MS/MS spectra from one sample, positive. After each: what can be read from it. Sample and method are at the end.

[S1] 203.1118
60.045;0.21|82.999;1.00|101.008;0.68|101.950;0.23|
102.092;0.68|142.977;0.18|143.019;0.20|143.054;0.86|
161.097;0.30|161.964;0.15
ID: Low-mass fragments fit 60.045 C2H6NO+. Retention 246 s.

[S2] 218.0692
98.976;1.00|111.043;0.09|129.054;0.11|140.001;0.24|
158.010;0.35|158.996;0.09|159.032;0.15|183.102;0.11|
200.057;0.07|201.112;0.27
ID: Probably not a sample metabolite as such: calcium adduct ion, CaC7H16NO4+. Estimated probability 0.62. Retention 256 s.

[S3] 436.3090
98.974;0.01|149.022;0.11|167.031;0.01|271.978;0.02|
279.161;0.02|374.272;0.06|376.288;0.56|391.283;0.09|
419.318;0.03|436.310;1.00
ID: Losses from the precursor: C2H4O2 to 376.288. Tentative formulas, best first: C22H46NO5S+ (73% of fragment height). Assuming C22H46NO5S+: peaks explained: 391.283 C21H43O4S+, 376.288 C20H42NO3S+, 374.272 C20H40NO3S+. Retention 270 s.

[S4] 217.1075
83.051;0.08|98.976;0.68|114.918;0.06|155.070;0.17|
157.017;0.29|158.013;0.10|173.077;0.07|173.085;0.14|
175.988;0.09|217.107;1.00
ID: Tentative composition C10H17O5+. This spectrum alone may not be enough to confirm it. Retention 308 s.

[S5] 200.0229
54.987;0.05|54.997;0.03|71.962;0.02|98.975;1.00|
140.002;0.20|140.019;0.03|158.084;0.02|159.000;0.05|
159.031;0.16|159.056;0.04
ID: Probably not a sample metabolite as such: calcium adduct ion, CaC6H10NO4+. Estimated probability 0.80. Retention 313 s.

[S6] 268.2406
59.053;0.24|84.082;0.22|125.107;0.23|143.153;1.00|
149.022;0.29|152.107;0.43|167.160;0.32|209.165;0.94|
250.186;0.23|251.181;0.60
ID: Low-mass fragments fit 84.082 C5H10N+. Often a marker: 84.082 (lysine or pipecolate immonium); isomers are possible. Retention 370 s.

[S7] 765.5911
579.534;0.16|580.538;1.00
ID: Likely the lipid SM 37:2;O2 (C42H83N2O6P, [M+Na]+). This ion alone may not settle the call. Estimated probability 0.82. Retention 373 s.
Peaks:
  580.538 C38H71NNaO+

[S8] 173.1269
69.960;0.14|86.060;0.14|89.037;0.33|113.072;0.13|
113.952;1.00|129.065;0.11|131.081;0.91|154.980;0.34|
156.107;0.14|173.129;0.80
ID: Tentative composition C8H17N2O2+. Retention 388 s.

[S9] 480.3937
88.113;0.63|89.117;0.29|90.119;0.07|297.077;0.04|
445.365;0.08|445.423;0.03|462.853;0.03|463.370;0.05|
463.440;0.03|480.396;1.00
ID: Tentative composition C29H52NO4+. The selected precursor is its M+2 isotope peak. Estimated probability 0.52. Retention 416 s.

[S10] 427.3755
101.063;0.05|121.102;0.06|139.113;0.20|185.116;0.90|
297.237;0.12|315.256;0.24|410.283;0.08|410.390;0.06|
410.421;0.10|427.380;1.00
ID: Low-mass fragments fit 139.113 C9H15O+. Tentative formulas, best first: C26H51O4+ (36% of fragment height). Retention 477 s.

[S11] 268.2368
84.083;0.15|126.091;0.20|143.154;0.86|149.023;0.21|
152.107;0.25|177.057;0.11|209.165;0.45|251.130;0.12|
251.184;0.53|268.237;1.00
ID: Low-mass fragments fit 143.154 C8H19N2+. Retention 479 s.

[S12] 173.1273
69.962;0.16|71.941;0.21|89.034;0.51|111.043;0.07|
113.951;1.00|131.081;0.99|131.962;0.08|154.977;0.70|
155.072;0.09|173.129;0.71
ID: Tentative composition C8H17N2O2+. Retention 667 s.

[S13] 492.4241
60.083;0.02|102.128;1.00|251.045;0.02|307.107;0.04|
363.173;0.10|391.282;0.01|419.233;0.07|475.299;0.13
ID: Low-mass fragments fit 102.128 C6H16N+. Tentative formulas, best first: C27H58NO6+ (39% of fragment height). Retention 673 s.

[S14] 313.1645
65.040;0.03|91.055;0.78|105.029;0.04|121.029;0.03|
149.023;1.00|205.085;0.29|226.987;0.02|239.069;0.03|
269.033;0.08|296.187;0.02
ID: Low-mass fragments fit 91.055 C7H7+. Often a marker: 91.055 (benzyl or tropylium); isomers are possible. Tentative formulas, best first: C17H21N4O2+ (71% of fragment height); C15H26N2O3P+ (80% of fragment height). Retention 734 s.

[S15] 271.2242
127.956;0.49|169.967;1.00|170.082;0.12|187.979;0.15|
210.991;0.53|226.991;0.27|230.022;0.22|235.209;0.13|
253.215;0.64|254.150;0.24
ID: Losses from the precursor: H2O to 253.215. Retention 772 s.

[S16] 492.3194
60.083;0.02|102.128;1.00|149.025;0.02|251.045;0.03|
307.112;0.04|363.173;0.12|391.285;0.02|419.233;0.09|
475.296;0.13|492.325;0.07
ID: Tentative formulas, best first: C28H47NO4P+ (94% of fragment height); C30H42N3O3+ (87% of fragment height). Assuming C28H47NO4P+: fragments: 475.296 C28H44O4P+, 419.233 C24H36O4P+, 363.173 C20H28O4P+, 307.112 C16H20O4P+. Retention 806 s.

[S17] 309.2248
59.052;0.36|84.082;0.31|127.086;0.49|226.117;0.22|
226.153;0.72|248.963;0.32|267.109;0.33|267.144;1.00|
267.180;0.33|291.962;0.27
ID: Low-mass fragments fit 84.082 C5H10N+. Often a marker: 84.082 (lysine or pipecolate immonium); isomers are possible. Retention 812 s.

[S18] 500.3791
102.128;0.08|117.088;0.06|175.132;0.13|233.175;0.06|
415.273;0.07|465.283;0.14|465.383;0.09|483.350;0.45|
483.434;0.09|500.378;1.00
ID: Losses from the precursor: NH3 to 483.350. Low-mass fragments fit 102.128 C6H16N+. Retention 930 s.

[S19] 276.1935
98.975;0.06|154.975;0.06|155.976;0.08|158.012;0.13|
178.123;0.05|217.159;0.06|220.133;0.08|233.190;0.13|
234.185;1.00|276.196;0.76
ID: Tentative formulas, best first: C17H26NO2+ (54% of fragment height). Retention 941 s.

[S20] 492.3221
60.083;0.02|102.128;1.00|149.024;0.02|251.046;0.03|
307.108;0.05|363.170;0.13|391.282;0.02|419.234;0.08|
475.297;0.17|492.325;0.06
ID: Losses from the precursor: NH3 to 475.297. Tentative formulas, best first: C30H42N3O3+ (95% of fragment height); C27H46N3O3S+ (95% of fragment height); C28H47NO4P+ (95% of fragment height). Assuming C30H42N3O3+: fragments: 475.297 C30H39N2O3+, 419.234 C26H31N2O3+, 363.170 C22H23N2O3+, 307.108 C18H15N2O3+, 102.128 C6H16N+. Retention 1056 s.

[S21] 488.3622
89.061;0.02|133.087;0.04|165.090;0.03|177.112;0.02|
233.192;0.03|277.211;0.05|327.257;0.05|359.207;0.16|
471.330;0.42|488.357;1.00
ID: [M+NH4]+ of C26H46O7; a weak lead is CC(C)(C)CC(C)(C)c1ccc(OCCOCCOCCOCCOCCOCCO)cc1 or something close to it. Class: Benzene and substituted derivatives. Estimated probability 0.53. Retention 1061 s.
Possible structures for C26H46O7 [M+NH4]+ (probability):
  0.45 CC(C)(C)CC(C)(C)c1ccc(OCCOCCOCCOCCOCCOCCO)cc1
  0.55 something else
Peaks:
  165.090 C10H13O2+
  233.192 C16H25O+
  359.207 C18H31O7+
  471.330 C26H47O7+
  488.357 precursor

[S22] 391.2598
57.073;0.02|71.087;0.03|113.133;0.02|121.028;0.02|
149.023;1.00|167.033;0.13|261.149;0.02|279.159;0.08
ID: Tentative formulas, best first: C22H35N2O4+ (87% of fragment height). Retention 1065 s.

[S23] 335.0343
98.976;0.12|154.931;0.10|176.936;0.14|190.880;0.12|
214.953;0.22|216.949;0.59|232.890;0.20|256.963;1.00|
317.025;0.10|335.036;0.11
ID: Reads as inorganic or metal-containing ion. Estimated probability 0.80. Retention 1098 s.

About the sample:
Source given for the study: Homo sapiens
Study: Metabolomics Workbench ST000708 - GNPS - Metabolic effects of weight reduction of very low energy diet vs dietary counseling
